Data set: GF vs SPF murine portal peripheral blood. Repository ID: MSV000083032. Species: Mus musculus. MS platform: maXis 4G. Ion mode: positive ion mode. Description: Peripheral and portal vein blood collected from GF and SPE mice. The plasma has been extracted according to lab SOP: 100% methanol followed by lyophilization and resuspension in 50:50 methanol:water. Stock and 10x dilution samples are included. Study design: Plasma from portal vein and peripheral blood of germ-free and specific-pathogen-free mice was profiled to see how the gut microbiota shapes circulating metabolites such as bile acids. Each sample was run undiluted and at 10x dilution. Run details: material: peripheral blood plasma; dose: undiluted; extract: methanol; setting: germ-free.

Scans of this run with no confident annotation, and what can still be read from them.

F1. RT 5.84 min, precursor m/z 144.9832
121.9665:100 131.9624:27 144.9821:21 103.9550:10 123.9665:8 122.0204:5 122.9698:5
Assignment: Reads as chromium adduct ion (CrC2H7NO3+).

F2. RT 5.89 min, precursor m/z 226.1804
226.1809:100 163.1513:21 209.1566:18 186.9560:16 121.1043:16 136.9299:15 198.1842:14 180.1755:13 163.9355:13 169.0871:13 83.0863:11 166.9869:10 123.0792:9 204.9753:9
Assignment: Tentative composition C13H24NO2+.

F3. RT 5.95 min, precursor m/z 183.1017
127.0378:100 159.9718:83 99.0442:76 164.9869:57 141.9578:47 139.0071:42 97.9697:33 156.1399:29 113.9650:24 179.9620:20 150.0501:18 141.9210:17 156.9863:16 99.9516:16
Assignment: Tentative composition C10H15O3+. Much of the strong signal is not assigned to this ion.

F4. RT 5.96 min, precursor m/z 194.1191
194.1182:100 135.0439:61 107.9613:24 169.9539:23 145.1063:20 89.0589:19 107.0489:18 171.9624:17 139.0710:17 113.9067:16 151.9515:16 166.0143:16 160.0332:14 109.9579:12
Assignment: Likely inorganic or metal-containing ion. A better scan would help confirm this.

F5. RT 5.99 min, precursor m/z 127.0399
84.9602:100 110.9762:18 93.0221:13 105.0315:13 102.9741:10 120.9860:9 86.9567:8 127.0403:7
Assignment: Tentative composition C6H7O3+. A better scan would help confirm this. Much of the strong signal is not assigned to this ion.

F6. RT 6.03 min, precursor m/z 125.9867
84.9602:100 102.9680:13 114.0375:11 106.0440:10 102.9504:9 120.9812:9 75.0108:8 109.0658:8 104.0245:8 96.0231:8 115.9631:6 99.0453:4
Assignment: Tentative composition C3H6Cl2N+. A better scan would help confirm this.
Peaks:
- 84.9602: CH3Cl2+ (loss of C2H3N)

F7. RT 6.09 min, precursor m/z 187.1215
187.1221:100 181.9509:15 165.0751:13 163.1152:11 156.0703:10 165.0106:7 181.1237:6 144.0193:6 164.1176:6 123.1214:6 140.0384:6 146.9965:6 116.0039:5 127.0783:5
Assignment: Tentative composition C10H16N2Na+. Another ion of the same compound would help confirm this.

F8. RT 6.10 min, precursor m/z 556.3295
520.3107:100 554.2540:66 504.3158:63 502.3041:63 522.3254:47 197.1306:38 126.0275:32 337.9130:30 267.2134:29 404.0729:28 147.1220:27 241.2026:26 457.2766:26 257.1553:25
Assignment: Tentative composition C29H50NO7S+.

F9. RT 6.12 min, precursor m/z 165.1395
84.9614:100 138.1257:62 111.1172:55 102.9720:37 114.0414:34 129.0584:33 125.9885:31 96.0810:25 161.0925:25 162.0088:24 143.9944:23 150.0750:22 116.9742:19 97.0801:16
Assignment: Tentative composition C10H17N2+. A better scan would help confirm this. Much of the strong signal is not assigned to this ion.

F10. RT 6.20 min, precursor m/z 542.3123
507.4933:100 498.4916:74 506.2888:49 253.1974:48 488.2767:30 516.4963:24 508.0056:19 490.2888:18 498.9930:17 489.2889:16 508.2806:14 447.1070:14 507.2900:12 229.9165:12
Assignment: Tentative composition C28H48NO7S+. A better scan would help confirm this. Much of the strong signal is not assigned to this ion.

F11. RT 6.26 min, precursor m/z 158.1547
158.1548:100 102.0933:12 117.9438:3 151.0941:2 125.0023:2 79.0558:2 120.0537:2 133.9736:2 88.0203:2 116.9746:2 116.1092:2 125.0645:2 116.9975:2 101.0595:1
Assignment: Tentative composition C9H20NO+. This spectrum alone may not be enough to confirm it.

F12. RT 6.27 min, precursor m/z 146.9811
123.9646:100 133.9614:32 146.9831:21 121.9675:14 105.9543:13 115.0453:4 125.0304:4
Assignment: Likely inorganic or metal-containing ion.

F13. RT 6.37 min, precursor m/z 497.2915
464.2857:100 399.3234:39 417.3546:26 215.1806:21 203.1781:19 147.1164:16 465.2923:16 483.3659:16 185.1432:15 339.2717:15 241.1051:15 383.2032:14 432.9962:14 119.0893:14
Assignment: Tentative composition C27H45O6S+. A better scan would help confirm this. Much of the strong signal is not assigned to this ion.

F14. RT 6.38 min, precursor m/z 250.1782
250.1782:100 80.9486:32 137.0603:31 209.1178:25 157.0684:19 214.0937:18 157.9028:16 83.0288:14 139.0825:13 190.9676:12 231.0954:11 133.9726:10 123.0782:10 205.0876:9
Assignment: The ion is C13H25NNaO2+. Another ion of the same compound would help confirm this.

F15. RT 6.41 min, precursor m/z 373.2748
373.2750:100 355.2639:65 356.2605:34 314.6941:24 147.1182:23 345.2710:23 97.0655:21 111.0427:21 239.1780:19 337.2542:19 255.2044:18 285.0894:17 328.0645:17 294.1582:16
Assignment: Tentative composition C24H37O3+. Much of the strong signal is not assigned to this ion.

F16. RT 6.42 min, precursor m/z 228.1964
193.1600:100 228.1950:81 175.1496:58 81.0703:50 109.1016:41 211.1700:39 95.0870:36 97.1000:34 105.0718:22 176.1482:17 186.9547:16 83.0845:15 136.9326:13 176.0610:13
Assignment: Precursor loses NH3 to 211.1700, H2O + NH3 to 193.1600. Formula candidates: C13H26NO2+ (45% of fragment height). If right, neutral C13H25NO2, [M+H]+. Under C13H26NO2+: fragments: 211.1700 C13H23O2+, 193.1600 C13H21O+, 175.1496 C13H19+, 109.1016 C8H13+, 95.0870 C7H11+, 81.0703 C6H9+. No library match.

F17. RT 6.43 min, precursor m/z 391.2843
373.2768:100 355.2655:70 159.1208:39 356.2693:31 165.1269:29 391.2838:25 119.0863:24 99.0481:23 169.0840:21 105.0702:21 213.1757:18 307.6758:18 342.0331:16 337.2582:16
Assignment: The ion is C24H39O4+. Much of the strong signal is not assigned to this ion.

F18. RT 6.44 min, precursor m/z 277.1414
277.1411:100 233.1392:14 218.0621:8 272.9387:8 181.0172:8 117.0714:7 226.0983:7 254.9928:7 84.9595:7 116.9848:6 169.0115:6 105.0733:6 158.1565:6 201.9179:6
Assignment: The ion is C14H22NaO4+. Another ion of the same compound would help confirm this.

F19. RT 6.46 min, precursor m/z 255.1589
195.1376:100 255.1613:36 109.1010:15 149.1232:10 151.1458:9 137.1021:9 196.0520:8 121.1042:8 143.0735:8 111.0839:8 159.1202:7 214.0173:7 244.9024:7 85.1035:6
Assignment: The ion is C14H23O4+. A better scan would help confirm this.

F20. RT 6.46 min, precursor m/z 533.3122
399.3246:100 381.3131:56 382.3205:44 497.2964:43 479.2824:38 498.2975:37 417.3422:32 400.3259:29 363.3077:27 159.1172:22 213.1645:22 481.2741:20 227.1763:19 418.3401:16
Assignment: The ion is C27H49O8S+. Much of the strong signal is not assigned to this ion.

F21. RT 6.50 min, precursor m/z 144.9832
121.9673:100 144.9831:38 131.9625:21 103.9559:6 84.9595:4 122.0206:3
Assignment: Likely inorganic or metal-containing ion.

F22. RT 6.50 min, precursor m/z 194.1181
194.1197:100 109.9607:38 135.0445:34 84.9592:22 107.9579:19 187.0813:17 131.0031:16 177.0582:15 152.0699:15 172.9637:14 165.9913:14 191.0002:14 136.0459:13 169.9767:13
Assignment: Tentative composition C11H16NO2+.

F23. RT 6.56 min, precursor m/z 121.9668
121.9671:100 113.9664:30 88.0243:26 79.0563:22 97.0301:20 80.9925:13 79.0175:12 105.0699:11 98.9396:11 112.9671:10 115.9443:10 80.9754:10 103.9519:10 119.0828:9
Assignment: Likely inorganic or metal-containing ion. A better scan would help confirm this.

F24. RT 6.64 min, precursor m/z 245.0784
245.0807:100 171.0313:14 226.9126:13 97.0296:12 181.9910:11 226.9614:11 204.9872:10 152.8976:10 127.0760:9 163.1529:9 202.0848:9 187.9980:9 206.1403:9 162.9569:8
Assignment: Tentative composition C12H14NaO4+.

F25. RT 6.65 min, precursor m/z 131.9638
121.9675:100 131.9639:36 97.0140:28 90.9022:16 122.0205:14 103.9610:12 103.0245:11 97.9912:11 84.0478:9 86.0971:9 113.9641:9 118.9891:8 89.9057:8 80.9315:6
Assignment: Likely inorganic or metal-containing ion.

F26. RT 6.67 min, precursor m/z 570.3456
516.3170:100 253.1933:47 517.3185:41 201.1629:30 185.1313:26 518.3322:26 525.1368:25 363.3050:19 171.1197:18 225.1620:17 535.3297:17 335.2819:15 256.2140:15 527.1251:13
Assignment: Tentative composition C30H52NO7S+. A better scan would help confirm this.

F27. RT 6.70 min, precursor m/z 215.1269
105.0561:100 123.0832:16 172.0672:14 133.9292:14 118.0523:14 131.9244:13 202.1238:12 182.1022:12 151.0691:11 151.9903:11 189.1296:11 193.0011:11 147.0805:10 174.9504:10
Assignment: Low-mass fragments fit 105.0561 C4H9O3+. No formula scored well. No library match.

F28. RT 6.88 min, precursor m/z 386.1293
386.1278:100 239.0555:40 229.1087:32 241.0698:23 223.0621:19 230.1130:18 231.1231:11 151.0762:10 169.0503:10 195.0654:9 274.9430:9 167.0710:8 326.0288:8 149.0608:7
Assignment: Tentative composition C18H20N5O3S+. A better scan would help confirm this.
Peaks:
- 386.1278: precursor
- 241.0698: C15H13OS+
- 230.1130: C15H18S+•
- 229.1087: C12H13N4O+
- 223.0621: C12H7N4O+
- 195.0654: C8H9N3O3+•
- 167.0710: C9H11O3+
- 151.0762: C9H11O2+
- 149.0608: C9H9O2+

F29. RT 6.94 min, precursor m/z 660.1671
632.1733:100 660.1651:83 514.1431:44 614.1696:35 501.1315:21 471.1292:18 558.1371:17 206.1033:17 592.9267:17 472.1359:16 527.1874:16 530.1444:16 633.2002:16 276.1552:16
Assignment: Precursor loses CO to 632.1733. No formula scored well. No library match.
